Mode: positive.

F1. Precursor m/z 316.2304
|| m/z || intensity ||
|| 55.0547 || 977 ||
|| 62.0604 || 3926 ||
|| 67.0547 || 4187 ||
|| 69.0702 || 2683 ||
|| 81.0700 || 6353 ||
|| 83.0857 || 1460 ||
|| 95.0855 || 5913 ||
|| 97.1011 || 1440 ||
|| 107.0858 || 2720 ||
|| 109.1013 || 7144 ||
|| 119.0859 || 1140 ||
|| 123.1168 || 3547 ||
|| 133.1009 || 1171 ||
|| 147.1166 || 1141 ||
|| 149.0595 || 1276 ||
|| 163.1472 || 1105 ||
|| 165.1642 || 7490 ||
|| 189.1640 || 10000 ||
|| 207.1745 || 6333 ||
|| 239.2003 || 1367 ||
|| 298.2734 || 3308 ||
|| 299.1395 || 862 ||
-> Formula candidates: C17H34NO2S+ 0.87. The first would be C17H33NO2S as [M+H]+. If C17H34NO2S+: peaks explained: 239.2003 C15H27O2+, 207.1745 C14H23O+, 189.1640 C14H21+, 165.1642 C12H21+, 163.1472 C12H19+, 147.1166 C11H15+, 133.1009 C10H13+, 123.1168 C9H15+, 119.0859 C9H11+, 109.1013 C8H13+, 107.0858 C8H11+, 97.1011 C7H13+, 95.0855 C7H11+, 83.0857 C6H11+, 81.0700 C6H9+, 69.0702 C5H9+, 67.0547 C5H7+, 62.0604 C2H8NO+, 55.0547 C4H7+. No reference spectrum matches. RT = 5.6 min

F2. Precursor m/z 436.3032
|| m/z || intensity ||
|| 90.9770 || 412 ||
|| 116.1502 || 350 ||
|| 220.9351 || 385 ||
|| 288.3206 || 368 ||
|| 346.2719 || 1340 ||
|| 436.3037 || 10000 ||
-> Ion formula probably C23H43NNaO5+. This ion alone may not settle the call. RT = 5.4 min

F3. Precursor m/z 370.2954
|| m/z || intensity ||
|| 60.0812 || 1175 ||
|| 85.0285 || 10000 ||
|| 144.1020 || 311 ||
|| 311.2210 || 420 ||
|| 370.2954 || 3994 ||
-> Ion C21H40NO4+, likely [M]+ of C21H40NO4; structure open. Class: Fatty Acyls. Estimated probability 0.89. RT = 5.5 min.
Peaks: 370.2954: C21H40NO4+ precursor; 311.2210: C18H31O4+ (loss of C3H9N); 85.0285: C4H5O2+; 60.0812: C3H10N+

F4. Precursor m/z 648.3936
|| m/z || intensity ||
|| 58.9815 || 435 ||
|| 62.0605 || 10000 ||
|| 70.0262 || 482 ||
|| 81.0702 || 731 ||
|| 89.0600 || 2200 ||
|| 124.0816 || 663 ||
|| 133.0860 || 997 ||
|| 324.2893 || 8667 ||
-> Mass differences fit C12H20O10 to 324.2893. Low-mass fragments fit 133.0860 C6H13O3+, 89.0600 C4H9O2+, 81.0702 C6H9+, 62.0605 C2H8NO+. Often a marker: 89.0600 (polyethylene glycol unit); isomers are possible. Formula candidates: C32H58NO12+ 0.25. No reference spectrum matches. RT = 5.6 min

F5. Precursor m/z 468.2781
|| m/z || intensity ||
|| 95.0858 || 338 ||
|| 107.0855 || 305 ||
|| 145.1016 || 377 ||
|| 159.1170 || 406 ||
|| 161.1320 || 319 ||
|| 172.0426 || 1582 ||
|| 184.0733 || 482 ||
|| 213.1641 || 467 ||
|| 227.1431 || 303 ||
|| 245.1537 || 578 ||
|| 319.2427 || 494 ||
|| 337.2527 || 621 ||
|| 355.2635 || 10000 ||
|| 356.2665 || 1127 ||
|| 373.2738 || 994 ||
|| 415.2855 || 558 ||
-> Formula candidates: C25H42NO5S+ 0.80. If C25H42NO5S+: fragments: 373.2738 C24H37O3+, 355.2635 C24H35O2+, 337.2527 C24H33O+, 319.2427 C24H31+, 245.1537 C16H21O2+, 213.1641 C16H21+, 172.0426 C7H10NO2S+, 159.1170 C12H15+. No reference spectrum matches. RT = 5.5 min

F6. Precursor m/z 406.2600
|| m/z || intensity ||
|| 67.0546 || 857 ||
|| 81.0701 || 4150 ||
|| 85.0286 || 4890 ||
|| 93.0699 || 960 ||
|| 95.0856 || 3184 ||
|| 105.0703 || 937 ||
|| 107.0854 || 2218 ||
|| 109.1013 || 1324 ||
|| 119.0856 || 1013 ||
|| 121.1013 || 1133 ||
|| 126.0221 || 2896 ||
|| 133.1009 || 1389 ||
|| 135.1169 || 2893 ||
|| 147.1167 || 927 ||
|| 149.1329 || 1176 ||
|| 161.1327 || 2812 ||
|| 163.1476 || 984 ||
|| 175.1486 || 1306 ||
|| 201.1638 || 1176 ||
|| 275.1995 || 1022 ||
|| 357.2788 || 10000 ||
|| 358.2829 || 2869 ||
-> Low-mass fragments fit 163.1476 C12H19+, 161.1327 C12H17+, 149.1329 C11H17+, 147.1167 C11H15+, 135.1169 C10H15+, 133.1009 C10H13+, 121.1013 C9H13+, 119.0856 C9H11+, 109.1013 C8H13+, 107.0854 C8H11+, 105.0703 C8H9+, 95.0856 C7H11+, 93.0699 C7H9+, 85.0286 C4H5O2+, 81.0701 C6H9+, 67.0546 C5H7+. No formula scored well. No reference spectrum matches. RT = 5.6 min

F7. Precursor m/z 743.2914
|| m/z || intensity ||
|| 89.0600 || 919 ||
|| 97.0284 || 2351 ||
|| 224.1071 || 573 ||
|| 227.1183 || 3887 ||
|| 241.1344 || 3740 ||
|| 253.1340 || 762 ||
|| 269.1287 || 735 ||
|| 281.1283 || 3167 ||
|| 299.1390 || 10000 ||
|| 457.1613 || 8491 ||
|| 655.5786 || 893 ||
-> Ion formula probably C39H43N4O11+. Class: Tetrapyrroles and derivatives. Estimated probability 0.77. RT = 5.4 min.
Peaks: 457.1613: C23H25N2O8+; 299.1390: C17H19N2O3+; 281.1283: C17H17N2O2+; 269.1287: C16H17N2O2+; 253.1340: C16H17N2O+; 241.1344: C15H17N2O+; 227.1183: C14H15N2O+; 224.1071: C15H14NO+; 97.0284: C5H5O2+

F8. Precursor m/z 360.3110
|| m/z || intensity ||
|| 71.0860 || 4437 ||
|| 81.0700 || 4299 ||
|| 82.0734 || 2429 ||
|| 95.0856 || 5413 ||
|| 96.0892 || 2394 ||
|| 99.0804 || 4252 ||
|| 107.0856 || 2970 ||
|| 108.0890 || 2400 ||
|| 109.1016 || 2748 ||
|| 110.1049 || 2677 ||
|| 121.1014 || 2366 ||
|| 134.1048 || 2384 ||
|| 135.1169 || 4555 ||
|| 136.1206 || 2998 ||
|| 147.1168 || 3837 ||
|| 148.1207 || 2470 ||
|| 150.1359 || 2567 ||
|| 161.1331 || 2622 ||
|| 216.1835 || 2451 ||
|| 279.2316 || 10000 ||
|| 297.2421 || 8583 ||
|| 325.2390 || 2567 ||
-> Ion formula probably C20H42NO4+. Estimated probability 0.73. RT = 5.6 min.
Peaks: 297.2421: C18H33O3+ (loss of C2H9NO); 279.2316: C18H31O2+ (loss of C2H11NO2); 161.1331: C12H17+ (loss of C8H25NO4); 147.1168: C11H15+; 135.1169: C10H15+; 121.1014: C9H13+; 109.1016: C8H13+; 107.0856: C8H11+; 99.0804: C6H11O+; 95.0856: C7H11+; 81.0700: C6H9+; 71.0860: C5H11+

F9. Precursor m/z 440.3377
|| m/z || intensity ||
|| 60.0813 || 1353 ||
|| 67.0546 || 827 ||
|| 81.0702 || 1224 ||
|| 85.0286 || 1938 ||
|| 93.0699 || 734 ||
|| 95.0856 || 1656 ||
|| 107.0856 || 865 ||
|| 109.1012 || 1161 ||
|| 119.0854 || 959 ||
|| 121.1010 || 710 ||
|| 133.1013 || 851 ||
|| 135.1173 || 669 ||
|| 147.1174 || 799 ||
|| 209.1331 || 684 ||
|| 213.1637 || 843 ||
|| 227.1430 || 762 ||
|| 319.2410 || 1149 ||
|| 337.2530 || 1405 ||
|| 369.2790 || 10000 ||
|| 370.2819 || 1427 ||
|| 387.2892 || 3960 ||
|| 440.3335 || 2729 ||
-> [M+NH4]+ of C25H42O5; probably Cholic Acid, Methyl Ester, COC(=O)CCC(C)C1CCC2C3C(O)CC4CC(O)CCC4(C)C3CC(O)C12C or a near isomer. Class: Steroids and steroid derivatives. Estimated probability 0.83. RT = 5.6 min.
Ranked candidates for C25H42O5 [M+NH4]+: CC(CC(C)C1CCC2C3C(O)CC4CC(O)CCC4(C)C3CC(O)C12C)C(=O)O: 0.08; Cholic Acid, Methyl Ester, COC(=O)CCC(C)C1CCC2C3C(O)CC4CC(O)CCC4(C)C3CC(O)C12C: 0.05; Homocholic acid, CC(CCCC(=O)O)C1CCC2C3C(O)CC4CC(O)CCC4(C)C3CC(O)C12C: 0.04; not listed: 0.83
Peaks: 440.3335: C25H46NO5+ precursor; 387.2892: C25H39O3+ (loss of 2 H2O + NH3); 369.2790: C25H37O2+ (loss of H9NO3); 337.2530: C24H33O+ (loss of CH13NO4); 227.1430: C16H19O+; 213.1637: C16H21+; 209.1331: C16H17+; 147.1174: C11H15+; 135.1173: C10H15+; 133.1013: C10H13+; 121.1010: C9H13+; 119.0854: C9H11+; 109.1012: C8H13+; 107.0856: C8H11+; 95.0856: C7H11+; 93.0699: C7H9+; 85.0286: C4H5O2+; 81.0702: C6H9+; 67.0546: C5H7+

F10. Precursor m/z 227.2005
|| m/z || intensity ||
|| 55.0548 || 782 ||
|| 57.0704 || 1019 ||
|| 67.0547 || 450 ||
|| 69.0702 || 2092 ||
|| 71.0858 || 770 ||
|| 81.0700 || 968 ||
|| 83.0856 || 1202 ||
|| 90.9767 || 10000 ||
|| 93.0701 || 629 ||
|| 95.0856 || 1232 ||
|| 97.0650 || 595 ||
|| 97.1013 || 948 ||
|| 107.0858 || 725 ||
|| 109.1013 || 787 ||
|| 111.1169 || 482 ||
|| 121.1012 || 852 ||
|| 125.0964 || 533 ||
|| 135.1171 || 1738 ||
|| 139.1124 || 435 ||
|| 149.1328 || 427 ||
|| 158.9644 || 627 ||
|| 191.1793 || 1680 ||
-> Ion C14H27O2+, likely [M+H]+ of C14H26O2; structure open. Much of the strong signal is not assigned to this ion. RT = 5.7 min

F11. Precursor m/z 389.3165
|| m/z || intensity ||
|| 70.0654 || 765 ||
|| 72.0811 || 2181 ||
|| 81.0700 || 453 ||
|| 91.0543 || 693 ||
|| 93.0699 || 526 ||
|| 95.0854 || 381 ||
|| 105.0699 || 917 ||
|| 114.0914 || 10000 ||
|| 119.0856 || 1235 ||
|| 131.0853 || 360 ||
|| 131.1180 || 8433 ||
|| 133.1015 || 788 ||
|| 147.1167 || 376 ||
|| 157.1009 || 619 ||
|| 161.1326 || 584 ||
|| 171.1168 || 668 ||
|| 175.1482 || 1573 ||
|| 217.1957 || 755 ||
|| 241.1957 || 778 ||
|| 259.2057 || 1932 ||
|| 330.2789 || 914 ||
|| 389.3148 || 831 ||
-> Ion formula probably C24H41N2O2+. This scan alone may not settle the call. Estimated probability 0.72. RT = 5.6 min.
Peaks: 389.3148: C24H41N2O2+ precursor; 330.2789: C22H36NO+ (loss of C2H5NO); 259.2057: C18H27O+ (loss of C6H14N2O); 241.1957: C18H25+ (loss of C6H16N2O2); 217.1957: C16H25+ (loss of C8H16N2O2); 175.1482: C13H19+; 171.1168: C13H15+; 161.1326: C12H17+; 157.1009: C12H13+; 133.1015: C10H13+; 131.1180: C6H15N2O+; 119.0856: C9H11+; 114.0914: C6H12NO+; 105.0699: C8H9+; 93.0699: C7H9+; 91.0543: C7H7+; 81.0700: C6H9+; 72.0811: C4H10N+; 70.0654: C4H8N+

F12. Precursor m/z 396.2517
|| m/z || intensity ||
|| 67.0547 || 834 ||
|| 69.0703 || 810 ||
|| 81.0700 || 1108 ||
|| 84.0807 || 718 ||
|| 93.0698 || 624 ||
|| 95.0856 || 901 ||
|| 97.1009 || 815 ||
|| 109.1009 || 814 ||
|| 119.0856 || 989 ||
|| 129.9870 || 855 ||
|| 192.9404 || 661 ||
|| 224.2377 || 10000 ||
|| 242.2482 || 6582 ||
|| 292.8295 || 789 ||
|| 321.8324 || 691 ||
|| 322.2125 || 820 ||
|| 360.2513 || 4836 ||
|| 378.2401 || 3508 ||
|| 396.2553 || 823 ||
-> Ion C18H39NO6P+, likely [M+H]+ of C18H38NO6P; structure open. Estimated probability 0.75. RT = 5.5 min.
Peaks: 396.2553: C18H39NO6P+ precursor; 378.2401: C18H37NO5P+ (loss of H2O); 242.2482: C15H32NO+ (loss of C3H7O5P); 224.2377: C15H30N+ (loss of C3H9O6P); 119.0856: C9H11+; 109.1009: C8H13+; 97.1009: C7H13+; 95.0856: C7H11+; 93.0698: C7H9+; 84.0807: C5H10N+; 81.0700: C6H9+; 69.0703: C5H9+; 67.0547: C5H7+

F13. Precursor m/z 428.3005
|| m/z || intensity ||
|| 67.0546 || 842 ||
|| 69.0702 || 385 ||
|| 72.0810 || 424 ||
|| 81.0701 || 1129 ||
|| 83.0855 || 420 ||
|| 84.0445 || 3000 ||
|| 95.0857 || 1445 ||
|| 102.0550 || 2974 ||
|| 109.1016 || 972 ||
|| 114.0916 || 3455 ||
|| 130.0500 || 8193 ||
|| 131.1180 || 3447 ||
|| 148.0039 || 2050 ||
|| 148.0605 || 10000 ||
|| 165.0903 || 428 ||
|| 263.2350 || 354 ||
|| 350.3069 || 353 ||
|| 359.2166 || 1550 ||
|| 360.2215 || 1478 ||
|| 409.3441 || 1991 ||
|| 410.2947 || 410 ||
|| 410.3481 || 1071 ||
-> Ion C23H42NO6+, likely [M+H]+ of C23H41NO6; structure open. Class: Carboxylic acids and derivatives. Estimated probability 0.81. RT = 5.6 min.
Ranked candidates for C23H41NO6 [M+H]+: CCCCCCCC(=O)CCCCCCCCCC(=O)NC(CCC(=O)O)C(=O)O (in silico): 0.06; CCC(=O)CCC(NC(=O)CCCCCCCCCCCCCCC(=O)O)C(=O)O: 0.06; not listed: 0.88
Peaks: 165.0903: C10H13O2+; 148.0605: C5H10NO4+; 130.0500: C5H8NO3+; 114.0916: C6H12NO+; 109.1016: C8H13+; 102.0550: C4H8NO2+; 95.0857: C7H11+; 84.0445: C4H6NO+; 83.0855: C6H11+; 81.0701: C6H9+; 72.0810: C4H10N+; 67.0546: C5H7+

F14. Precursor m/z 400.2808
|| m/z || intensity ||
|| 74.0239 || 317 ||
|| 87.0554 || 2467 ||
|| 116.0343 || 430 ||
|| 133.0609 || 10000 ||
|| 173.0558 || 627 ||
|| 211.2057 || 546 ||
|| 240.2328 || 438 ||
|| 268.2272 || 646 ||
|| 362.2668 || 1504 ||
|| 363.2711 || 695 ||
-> Tentatively CCCCCCCCCCCCCC(=O)NCC(=O)NC(CC(N)=O)C(=O)O or a related isomer (C20H37N3O5, [M+H]+). Class: Carboxylic acids and derivatives. Estimated probability 0.68. RT = 5.8 min.
Ranked candidates for C20H37N3O5 [M+H]+: CCCCCCCCCCCCCC(=O)NCC(=O)NC(CC(N)=O)C(=O)O: 0.68; not listed: 0.32
Peaks: 268.2272: C16H30NO2+ (loss of C4H8N2O3); 240.2328: C15H30NO+ (loss of C5H8N2O4); 211.2057: C14H27O+ (loss of C6H11N3O4); 173.0558: C6H9N2O4+; 133.0609: C4H9N2O3+; 116.0343: C4H6NO3+; 87.0554: C3H7N2O+

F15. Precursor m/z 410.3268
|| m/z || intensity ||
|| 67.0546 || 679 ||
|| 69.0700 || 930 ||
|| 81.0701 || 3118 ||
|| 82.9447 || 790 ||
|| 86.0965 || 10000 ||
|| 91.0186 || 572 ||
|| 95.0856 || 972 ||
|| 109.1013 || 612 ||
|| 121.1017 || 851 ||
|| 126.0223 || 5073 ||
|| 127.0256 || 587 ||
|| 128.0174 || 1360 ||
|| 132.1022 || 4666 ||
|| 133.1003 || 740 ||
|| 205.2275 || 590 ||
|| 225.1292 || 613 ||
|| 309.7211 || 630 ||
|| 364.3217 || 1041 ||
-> Ion C24H44NO4+, likely [M+H]+ of C24H43NO4; structure open. Class: Carboxylic acids and derivatives. Estimated probability 0.86. RT = 5.5 min.
Peaks: 364.3217: C23H42NO2+ (loss of CH2O2); 133.1003: C10H13+; 132.1022: C6H14NO2+; 121.1017: C9H13+; 109.1013: C8H13+; 95.0856: C7H11+; 86.0965: C5H12N+; 81.0701: C6H9+; 69.0700: C5H9+; 67.0546: C5H7+

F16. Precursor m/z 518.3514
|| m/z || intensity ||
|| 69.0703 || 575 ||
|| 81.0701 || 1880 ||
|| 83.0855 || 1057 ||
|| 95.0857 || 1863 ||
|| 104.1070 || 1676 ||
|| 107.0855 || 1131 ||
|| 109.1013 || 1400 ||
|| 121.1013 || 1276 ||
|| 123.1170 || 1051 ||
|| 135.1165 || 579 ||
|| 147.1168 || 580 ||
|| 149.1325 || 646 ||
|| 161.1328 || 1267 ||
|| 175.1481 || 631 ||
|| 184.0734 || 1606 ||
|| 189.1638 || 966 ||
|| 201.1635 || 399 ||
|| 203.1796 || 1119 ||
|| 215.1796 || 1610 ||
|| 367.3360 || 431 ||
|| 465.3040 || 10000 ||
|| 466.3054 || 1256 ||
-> Ion formula probably C27H52NO6S+. Class: Steroids and steroid derivatives. Estimated probability 0.69. RT = 5.7 min.
Ranked candidates for C27H48O6S [M+NH4]+: CC(CCCC(C)C1CCC2C3C(O)CC4CC(O)CCC4(C)C3CCC12C)COS(=O)(=O)O (in silico): 0.11; not listed: 0.89
Peaks: 465.3040: C27H45O4S+ (loss of 2 H2O + NH3); 215.1796: C16H23+; 203.1796: C15H23+; 189.1638: C14H21+; 184.0734: C9H12O4+•; 175.1481: C13H19+; 161.1328: C12H17+; 149.1325: C11H17+; 147.1168: C11H15+; 135.1165: C10H15+; 123.1170: C9H15+; 121.1013: C9H13+; 109.1013: C8H13+; 107.0855: C8H11+; 95.0857: C7H11+; 83.0855: C6H11+; 81.0701: C6H9+; 69.0703: C5H9+

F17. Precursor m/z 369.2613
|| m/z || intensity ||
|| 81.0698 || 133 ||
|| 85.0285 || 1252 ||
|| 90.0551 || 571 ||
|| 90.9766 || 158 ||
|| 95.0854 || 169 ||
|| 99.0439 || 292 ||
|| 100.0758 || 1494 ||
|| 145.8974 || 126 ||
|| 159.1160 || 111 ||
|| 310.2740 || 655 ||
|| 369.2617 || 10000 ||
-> Low-mass fragments fit 100.0758 C5H10NO+, 99.0439 C5H7O2+, 95.0854 C7H11+, 90.0551 C3H8NO2+, 85.0285 C4H5O2+, 81.0698 C6H9+. No formula scored well. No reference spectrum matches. RT = 5.7 min

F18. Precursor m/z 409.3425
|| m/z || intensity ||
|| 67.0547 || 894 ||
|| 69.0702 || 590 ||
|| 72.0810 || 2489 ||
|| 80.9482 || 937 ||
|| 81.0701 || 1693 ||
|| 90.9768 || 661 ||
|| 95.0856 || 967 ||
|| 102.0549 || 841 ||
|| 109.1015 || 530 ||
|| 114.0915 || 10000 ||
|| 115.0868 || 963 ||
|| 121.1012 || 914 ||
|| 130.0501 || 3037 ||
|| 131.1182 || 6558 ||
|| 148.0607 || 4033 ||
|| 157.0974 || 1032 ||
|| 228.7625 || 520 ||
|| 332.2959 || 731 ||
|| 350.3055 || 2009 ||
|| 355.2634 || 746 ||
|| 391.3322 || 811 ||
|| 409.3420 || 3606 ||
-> Ion formula probably C24H45N2O3+. Estimated probability 0.81. RT = 5.6 min.
Peaks: 409.3420: C24H45N2O3+ precursor; 391.3322: C24H43N2O2+ (loss of H2O); 350.3055: C22H40NO2+ (loss of C2H5NO); 332.2959: C22H38NO+ (loss of C2H7NO2); 157.0974: C7H13N2O2+; 131.1182: C6H15N2O+; 130.0501: C5H8NO3+; 121.1012: C9H13+; 115.0868: C5H11N2O+; 114.0915: C6H12NO+; 109.1015: C8H13+; 102.0549: C4H8NO2+; 95.0856: C7H11+; 81.0701: C6H9+; 72.0810: C4H10N+; 69.0702: C5H9+; 67.0547: C5H7+

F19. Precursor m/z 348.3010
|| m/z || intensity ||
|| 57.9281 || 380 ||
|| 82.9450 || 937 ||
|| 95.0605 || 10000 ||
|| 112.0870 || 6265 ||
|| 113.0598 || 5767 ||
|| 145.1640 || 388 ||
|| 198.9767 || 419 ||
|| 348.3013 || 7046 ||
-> Ion C21H38N3O+, likely [M+H]+ of C21H37N3O; structure open. Class: Fatty Acyls. Estimated probability 0.75. RT = 5.8 min.
Peaks: 348.3013: C21H38N3O+ precursor; 112.0870: C5H10N3+; 95.0605: C5H7N2+

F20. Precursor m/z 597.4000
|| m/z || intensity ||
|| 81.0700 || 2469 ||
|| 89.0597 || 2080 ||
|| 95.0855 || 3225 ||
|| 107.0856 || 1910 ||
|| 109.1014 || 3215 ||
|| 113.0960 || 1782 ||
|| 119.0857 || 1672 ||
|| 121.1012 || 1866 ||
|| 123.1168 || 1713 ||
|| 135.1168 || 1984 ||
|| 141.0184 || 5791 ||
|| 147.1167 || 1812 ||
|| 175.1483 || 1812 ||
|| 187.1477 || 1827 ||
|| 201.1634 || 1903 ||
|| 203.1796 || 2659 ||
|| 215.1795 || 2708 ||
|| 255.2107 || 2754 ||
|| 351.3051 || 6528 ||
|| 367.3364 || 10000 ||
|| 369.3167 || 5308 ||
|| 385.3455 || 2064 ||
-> Ion C33H57O9+, likely [M+H]+ of C33H56O9; structure open. Class: Steroids and steroid derivatives. Estimated probability 0.85. RT = 5.7 min.
Peaks: 385.3455: C27H45O+; 369.3167: C26H41O+; 367.3364: C27H43+; 255.2107: C19H27+; 215.1795: C16H23+; 203.1796: C15H23+; 201.1634: C15H21+; 187.1477: C14H19+; 175.1483: C13H19+; 147.1167: C11H15+; 141.0184: C6H5O4+; 135.1168: C10H15+; 123.1168: C9H15+; 121.1012: C9H13+; 119.0857: C9H11+; 113.0960: C7H13O+; 109.1014: C8H13+; 107.0856: C8H11+; 95.0855: C7H11+; 81.0700: C6H9+

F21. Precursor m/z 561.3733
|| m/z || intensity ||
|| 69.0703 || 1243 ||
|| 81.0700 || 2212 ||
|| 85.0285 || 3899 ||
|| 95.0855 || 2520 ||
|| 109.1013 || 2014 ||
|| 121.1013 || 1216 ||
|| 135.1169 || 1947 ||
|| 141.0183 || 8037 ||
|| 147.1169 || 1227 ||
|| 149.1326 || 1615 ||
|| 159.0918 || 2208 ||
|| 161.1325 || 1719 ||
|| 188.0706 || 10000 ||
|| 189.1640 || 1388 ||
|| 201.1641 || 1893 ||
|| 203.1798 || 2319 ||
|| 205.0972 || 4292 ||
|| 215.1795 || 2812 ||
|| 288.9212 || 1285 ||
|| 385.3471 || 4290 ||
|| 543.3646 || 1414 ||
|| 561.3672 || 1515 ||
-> Mass differences fit H2O to 543.3646. Low-mass fragments fit 161.1325 C12H17+, 159.0918 C10H11N2+, 149.1326 C11H17+, 147.1169 C11H15+, 141.0183 C6H5O4+, 135.1169 C10H15+, 121.1013 C9H13+, 109.1013 C8H13+, 95.0855 C7H11+, 85.0285 C4H5O2+, 81.0700 C6H9+, 69.0703 C5H9+. Often a marker: 159.0918 (tryptophan immonium); isomers are possible. No formula scored well. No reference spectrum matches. RT = 5.8 min

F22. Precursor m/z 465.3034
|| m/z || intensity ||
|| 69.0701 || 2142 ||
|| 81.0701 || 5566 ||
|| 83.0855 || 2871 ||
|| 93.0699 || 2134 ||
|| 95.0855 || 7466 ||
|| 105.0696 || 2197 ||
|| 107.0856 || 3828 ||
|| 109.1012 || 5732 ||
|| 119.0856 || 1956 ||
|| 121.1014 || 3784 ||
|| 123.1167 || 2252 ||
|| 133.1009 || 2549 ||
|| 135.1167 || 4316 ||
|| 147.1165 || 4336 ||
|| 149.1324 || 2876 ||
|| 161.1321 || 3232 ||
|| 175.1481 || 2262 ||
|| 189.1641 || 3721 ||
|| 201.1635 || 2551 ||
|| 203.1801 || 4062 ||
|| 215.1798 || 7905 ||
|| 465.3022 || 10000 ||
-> Ion C27H45O4S+, likely [M+H-2H2O]+ of C27H48O6S; structure open. Class: Steroids and steroid derivatives. Estimated probability 0.89. RT = 5.7 min.
Ranked candidates: CC(CCCC(C)C1CCC2C3C(O)CC4CC(O)CCC4(C)C3CCC12C)COS(=O)(=O)O as [M+H-2H2O]+ (in silico): 0.10; CC(C)=CCCC(C)C1CCC2C3CC=C4CC(OS(=O)(=O)O)CCC4(C)C3CCC12C as [M+H]+: 0.07; CC(C)C(CCC(C)C1CCC2C3C(O)CC4CC(O)CCC4(C)C3CCC12C)OS(=O)(=O)O as [M+H-2H2O]+: 0.05; not listed: 0.78
Peaks: 465.3022: C27H45O4S+ precursor; 215.1798: C16H23+; 203.1801: C15H23+; 201.1635: C15H21+; 189.1641: C14H21+; 175.1481: C13H19+; 161.1321: C12H17+; 149.1324: C11H17+; 147.1165: C11H15+; 135.1167: C10H15+; 133.1009: C10H13+; 123.1167: C9H15+; 121.1014: C9H13+; 119.0856: C9H11+; 109.1012: C8H13+; 107.0856: C8H11+; 105.0696: C8H9+; 95.0855: C7H11+; 93.0699: C7H9+; 83.0855: C6H11+; 81.0701: C6H9+; 69.0701: C5H9+

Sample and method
Sample origin: Homo sapiens
MS platform: Q Exactive
Preparation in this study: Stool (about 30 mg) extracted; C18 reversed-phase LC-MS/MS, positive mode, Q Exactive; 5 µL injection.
Run details: method: C18 reversed-phase, positive mode, Q Exactive; clinical group: inflammatory bowel disease; material: feces
Data set: SEED - Hyperbaric
Tags: stool
